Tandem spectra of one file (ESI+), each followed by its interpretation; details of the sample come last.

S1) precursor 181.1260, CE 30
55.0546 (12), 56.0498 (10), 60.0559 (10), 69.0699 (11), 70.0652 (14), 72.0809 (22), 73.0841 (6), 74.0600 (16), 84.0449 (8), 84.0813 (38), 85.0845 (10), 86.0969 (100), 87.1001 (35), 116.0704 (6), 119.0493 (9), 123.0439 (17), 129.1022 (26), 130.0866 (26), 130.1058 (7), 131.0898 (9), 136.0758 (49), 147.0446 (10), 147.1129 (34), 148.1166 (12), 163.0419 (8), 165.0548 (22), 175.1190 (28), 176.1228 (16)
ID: Likely multiply charged ion. This ion alone may not settle the call. (p = 0.90) The spectrum may be mixed. It comes off at 1.5 min.

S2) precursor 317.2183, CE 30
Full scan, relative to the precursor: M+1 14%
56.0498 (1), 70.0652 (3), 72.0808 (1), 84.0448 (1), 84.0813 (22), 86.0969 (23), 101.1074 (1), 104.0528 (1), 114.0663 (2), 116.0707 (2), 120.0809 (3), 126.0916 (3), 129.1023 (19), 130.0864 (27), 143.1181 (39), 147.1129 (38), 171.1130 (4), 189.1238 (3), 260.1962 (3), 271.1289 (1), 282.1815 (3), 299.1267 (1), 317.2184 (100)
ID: Fragments: 147.1129 C6H15N2O2+, 143.1181 C7H15N2O+. [M+H]+ of C14H28N4O4; a weak lead is isoleucylglycyllysine, CCC(C)C(N)C(=O)NCC(=O)NC(CCCCN)C(=O)O or something close to it. Class: Polypeptides. (p = 0.51). It comes off at 1.5 min.
Candidates for C14H28N4O4 [M+H]+, with the chance of each: leucylglycyllysine, CC(C)CC(N)C(=O)NCC(=O)NC(CCCCN)C(=O)O: 0.09; isoleucylglycyllysine, CCC(C)C(N)C(=O)NCC(=O)NC(CCCCN)C(=O)O: 0.07; glycylisoleucyllysine, CCC(C)C(NC(=O)CN)C(=O)NC(CCCCN)C(=O)O: 0.04; something else: 0.80

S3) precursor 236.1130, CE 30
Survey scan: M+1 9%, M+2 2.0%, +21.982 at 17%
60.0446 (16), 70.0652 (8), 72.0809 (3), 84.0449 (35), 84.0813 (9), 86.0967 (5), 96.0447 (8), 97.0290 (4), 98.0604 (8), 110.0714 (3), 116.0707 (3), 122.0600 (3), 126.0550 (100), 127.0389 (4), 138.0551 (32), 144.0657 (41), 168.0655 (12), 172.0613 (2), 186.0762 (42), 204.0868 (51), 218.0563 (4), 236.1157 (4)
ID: Main product ions: 204.0868 C8H14NO5+, 126.0550 C6H8NO2+. [M+H]+ of C9H17NO6; probably Methyl 2-acetamido-2-deoxy-glucopyranoside, COC1OC(CO)C(O)C(O)C1NC(C)=O or a near isomer. Class: Organooxygen compounds. (p = 0.83). It comes off at 1.5 min.
Candidates for C9H17NO6 [M+H]+, with the chance of each: Methyl 2-acetamido-2-deoxy-glucopyranoside, COC1OC(CO)C(O)C(O)C1NC(C)=O: 0.29; COC1OC(CO)C(O)C(NC(C)=O)C1O: 0.04; COC1OC(C(O)CO)C(O)C1NC(C)=O: 0.03; something else: 0.64

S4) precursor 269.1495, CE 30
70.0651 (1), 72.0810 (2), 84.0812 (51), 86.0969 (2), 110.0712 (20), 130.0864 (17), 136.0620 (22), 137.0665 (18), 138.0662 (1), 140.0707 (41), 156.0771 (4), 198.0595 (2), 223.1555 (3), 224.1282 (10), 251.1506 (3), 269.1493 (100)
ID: Ion formula probably C13H21N2O4+. This scan alone may not settle the call. (p = 0.78) The spectrum may be mixed. It comes off at 1.5 min.

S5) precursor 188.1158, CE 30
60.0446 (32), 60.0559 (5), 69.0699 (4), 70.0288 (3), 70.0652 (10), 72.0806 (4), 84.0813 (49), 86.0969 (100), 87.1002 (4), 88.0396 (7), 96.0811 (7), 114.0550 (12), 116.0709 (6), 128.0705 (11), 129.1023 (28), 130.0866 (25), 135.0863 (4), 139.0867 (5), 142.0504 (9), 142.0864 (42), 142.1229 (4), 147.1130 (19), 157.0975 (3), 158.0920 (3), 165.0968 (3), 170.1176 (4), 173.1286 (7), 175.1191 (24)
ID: Likely multiply charged ion. This ion alone may not settle the call. (p = 0.90) The spectrum may be mixed. It comes off at 1.5 min.

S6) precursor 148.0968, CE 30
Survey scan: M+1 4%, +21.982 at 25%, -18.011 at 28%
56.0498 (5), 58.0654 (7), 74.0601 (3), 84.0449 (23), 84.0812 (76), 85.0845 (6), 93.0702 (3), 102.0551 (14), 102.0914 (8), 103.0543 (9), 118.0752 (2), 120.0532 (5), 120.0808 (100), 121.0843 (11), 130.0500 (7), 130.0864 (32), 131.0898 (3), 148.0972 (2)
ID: Fragment formulas: 130.0864 C6H12NO2+, 102.0914 C5H12NO+, 102.0551 C4H8NO2+, 84.0812 C5H10N+, 84.0449 C4H6NO+, 58.0654 C3H8N+. Ion formula C6H14NO3+; adduct and structure open. Class: Carboxylic acids and derivatives. (p = 0.94). It comes off at 1.5 min.

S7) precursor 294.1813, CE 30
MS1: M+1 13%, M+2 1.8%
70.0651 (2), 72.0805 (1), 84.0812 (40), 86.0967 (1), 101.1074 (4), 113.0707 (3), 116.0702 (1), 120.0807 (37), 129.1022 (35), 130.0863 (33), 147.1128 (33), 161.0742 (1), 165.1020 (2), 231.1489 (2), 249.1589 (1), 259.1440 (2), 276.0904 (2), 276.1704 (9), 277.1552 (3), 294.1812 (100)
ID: [M+H]+ of C15H23N3O3; probably phenylalanyllysine, NCCCCC(NC(=O)C(N)Cc1ccccc1)C(=O)O or a near isomer. Class: Carboxylic acids and derivatives. (p = 0.73). It comes off at 1.5 min.
Candidates for C15H23N3O3 [M+H]+, with the chance of each: phenylalanyllysine, NCCCCC(NC(=O)C(N)Cc1ccccc1)C(=O)O: 0.73; something else: 0.27

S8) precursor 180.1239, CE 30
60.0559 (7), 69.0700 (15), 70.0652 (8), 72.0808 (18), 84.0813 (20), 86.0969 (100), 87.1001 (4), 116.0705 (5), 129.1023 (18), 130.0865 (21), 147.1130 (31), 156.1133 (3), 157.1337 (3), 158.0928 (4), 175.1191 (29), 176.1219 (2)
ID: Likely multiply charged ion. This ion alone may not settle the call. (p = 0.90) The spectrum may be mixed. It comes off at 1.5 min.

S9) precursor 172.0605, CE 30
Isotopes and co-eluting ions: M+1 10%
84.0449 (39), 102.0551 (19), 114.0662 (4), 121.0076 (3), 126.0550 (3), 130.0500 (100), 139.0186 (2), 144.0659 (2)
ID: Fragments: 130.0500 C5H8NO3+, 102.0551 C4H8NO2+, 84.0449 C4H6NO+. [M+H-H2O]+ of C7H11NO5; best candidate, uncertain: N-acetyl-dl-glutamic acid, CC(=O)NC(CCC(=O)O)C(=O)O. Class: Carboxylic acids and derivatives. (p = 0.64). It comes off at 1.5 min.
Candidates for C7H11NO5 [M+H-H2O]+, with the chance of each: N-acetyl-dl-glutamic acid, CC(=O)NC(CCC(=O)O)C(=O)O: 0.64; something else: 0.36

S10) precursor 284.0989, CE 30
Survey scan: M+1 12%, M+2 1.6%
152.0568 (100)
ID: Ion formula C10H14N5O5+; adduct and structure open. This scan alone may not settle the call. (p = 0.97). It comes off at 1.5 min.
Candidates for C10H13N5O5 [M+H]+, with the chance of each: Guanosine, Nc1nc2c(ncn2C2OC(CO)C(O)C2O)c(=O)[nH]1: 0.32; Crotonoside, Nc1nc(O)nc2c1ncn2C1OC(CO)C(O)C1O: 0.04; something else: 0.64

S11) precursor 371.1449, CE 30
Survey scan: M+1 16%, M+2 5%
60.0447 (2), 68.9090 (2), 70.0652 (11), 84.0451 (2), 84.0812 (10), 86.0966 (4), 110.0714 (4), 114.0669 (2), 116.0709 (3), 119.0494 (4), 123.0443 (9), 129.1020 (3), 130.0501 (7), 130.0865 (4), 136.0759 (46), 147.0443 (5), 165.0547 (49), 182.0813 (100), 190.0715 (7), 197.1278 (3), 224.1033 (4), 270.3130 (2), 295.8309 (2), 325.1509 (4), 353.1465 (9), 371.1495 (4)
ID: Candidate ion formulas, none certain: C16H23N2O8+ (81% of fragment height). Top candidate: [M+H]+ of C16H22N2O8. If C16H23N2O8+: fragment formulas: 182.0813 C9H12NO3+, 165.0547 C9H9O3+, 136.0759 C8H10NO+, 70.0652 C4H8N+. It comes off at 1.5 min.

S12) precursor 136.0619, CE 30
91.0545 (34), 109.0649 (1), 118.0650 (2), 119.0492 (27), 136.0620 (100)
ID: Ion formula C5H6N5+; adduct and structure open. The spectrum may be mixed. It comes off at 1.5 min.

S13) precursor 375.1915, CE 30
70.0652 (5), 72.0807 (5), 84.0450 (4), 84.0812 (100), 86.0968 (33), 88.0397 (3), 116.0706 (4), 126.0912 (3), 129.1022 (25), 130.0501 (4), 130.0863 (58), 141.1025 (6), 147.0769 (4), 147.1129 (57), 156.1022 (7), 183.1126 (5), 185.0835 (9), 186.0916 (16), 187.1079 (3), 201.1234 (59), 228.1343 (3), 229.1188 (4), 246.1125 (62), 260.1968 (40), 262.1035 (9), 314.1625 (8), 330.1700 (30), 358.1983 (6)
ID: Candidate ion formulas, none certain: C20H27N2O5+ (87% of fragment height). Top candidate: [M+H]+ of C20H26N2O5. If C20H27N2O5+: assigned ions: 246.1125 C14H16NO3+, 201.1234 C9H17N2O3+, 130.0863 C6H12NO2+, 84.0812 C5H10N+. Mass differences fit CH3NO to 330.1700. The spectrum may be mixed. It comes off at 1.5 min.

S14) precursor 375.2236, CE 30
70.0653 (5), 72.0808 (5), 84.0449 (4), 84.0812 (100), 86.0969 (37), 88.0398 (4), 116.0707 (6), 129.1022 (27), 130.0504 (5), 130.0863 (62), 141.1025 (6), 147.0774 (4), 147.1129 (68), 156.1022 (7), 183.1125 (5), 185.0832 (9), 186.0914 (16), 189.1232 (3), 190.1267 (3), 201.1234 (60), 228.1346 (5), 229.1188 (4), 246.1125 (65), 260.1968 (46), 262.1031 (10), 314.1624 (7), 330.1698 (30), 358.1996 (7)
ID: Peaks explained: 246.1125 C14H16NO3+, 147.1129 C6H15N2O2+, 84.0812 C5H10N+. [M+H]+ of C16H30N4O6; a weak lead is aspartylisoleucyllysine, CCC(C)C(NC(=O)C(N)CC(=O)O)C(=O)NC(CCCCN)C(=O)O or something close to it. (p = 0.51) The spectrum may be mixed. It comes off at 1.5 min.

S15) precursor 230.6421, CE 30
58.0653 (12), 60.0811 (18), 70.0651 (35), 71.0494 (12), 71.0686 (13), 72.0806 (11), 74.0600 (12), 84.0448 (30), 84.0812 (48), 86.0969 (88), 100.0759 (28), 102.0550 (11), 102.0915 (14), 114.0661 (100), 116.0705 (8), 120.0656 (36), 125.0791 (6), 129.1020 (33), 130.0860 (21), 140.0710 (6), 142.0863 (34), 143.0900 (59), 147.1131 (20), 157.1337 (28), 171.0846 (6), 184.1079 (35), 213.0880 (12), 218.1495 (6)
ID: No confident match or formula. The spectrum may be mixed. It comes off at 1.5 min.

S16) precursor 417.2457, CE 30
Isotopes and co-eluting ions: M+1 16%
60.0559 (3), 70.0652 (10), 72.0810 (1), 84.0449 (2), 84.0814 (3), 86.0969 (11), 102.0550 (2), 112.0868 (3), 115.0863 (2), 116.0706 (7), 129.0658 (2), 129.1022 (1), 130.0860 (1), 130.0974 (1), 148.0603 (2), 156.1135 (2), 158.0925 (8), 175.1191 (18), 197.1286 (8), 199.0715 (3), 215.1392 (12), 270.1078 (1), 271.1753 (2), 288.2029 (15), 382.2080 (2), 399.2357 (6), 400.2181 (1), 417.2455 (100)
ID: Peaks explained: 288.2029 C12H26N5O3+, 215.1392 C10H19N2O3+, 175.1191 C6H15N4O2+, 86.0969 C5H12N+. [M+H]+ of C17H32N6O6; a weak lead is isoleucylglutamylarginine, CCC(C)C(N)C(=O)NC(CCC(=O)O)C(=O)NC(CCCN=C(N)N)C(=O)O or something close to it. Class: Polypeptides. (p = 0.52). It comes off at 1.5 min.

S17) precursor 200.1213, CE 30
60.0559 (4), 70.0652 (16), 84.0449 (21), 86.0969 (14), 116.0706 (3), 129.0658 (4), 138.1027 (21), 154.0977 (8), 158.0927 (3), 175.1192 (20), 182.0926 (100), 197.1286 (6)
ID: Fragments with one fitting formula: 138.1027 C7H12N3+, 86.0969 C5H12N+, 70.0652 C4H8N+. Commonly read as 70.0652 (proline immonium), though other structures fit. The spectrum may be mixed. It comes off at 1.5 min.

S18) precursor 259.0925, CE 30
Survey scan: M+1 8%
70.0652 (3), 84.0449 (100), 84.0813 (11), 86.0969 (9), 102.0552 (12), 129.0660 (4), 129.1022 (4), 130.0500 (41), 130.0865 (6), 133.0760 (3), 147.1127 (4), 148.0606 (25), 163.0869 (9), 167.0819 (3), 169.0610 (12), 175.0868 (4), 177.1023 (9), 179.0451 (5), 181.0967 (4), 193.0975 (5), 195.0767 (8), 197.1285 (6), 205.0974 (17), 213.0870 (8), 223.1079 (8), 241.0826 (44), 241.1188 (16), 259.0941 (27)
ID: Fragment formulas: 241.0826 C10H13N2O5+, 169.0610 C7H9N2O3+, 148.0606 C5H10NO4+, 130.0500 C5H8NO3+, 102.0552 C4H8NO2+, 84.0449 C4H6NO+. [M+H-H2O]+ of C10H16N2O7; a weak lead is Glu-glu, NC(CCC(=O)O)C(=O)NC(CCC(=O)O)C(=O)O or something close to it. Class: Carboxylic acids and derivatives. (p = 0.50). It comes off at 1.5 min.
Candidates, with the chance of each: Glu-glu, NC(CCC(=O)O)C(=O)NC(CCC(=O)O)C(=O)O as [M+H-H2O]+: 0.50; PyroGlu-Glu, O=C(O)CCC(NC(=O)C1CCC(=O)N1)C(=O)O as [M+H]+: 0.17; .gamma.-Glutamyl-L-glutamic Acid, NC(CCC(=O)NC(CCC(=O)O)C(=O)O)C(=O)O as [M+H-H2O]+: 0.08; something else: 0.25

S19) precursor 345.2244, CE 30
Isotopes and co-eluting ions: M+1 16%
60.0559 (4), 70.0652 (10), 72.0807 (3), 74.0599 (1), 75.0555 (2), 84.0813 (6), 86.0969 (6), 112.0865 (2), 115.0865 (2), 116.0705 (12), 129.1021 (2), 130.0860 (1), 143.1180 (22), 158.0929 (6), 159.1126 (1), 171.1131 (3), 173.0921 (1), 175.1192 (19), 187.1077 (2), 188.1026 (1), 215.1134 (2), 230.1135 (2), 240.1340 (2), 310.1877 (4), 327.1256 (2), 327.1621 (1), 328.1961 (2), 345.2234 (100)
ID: [M+H]+ of C14H28N6O4; a weak lead is Gly-Ile-Arg, CCC(C)C(NC(=O)CN)C(=O)NC(CCCN=C(N)N)C(=O)O or something close to it. Class: Polypeptides. (p = 0.52). It comes off at 1.6 min.

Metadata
Instrument: Thermo Q Exactive Orbitrap
Preparation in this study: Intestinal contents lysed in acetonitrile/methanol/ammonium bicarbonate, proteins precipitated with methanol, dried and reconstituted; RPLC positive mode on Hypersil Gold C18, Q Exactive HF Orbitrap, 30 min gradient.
Sample metadata: run type: pooled QC; material: Feces; chromatography: Reversed phase; Thermo Hypersil GOLD aQ (100 x 2.1mm,1.9um)
Title: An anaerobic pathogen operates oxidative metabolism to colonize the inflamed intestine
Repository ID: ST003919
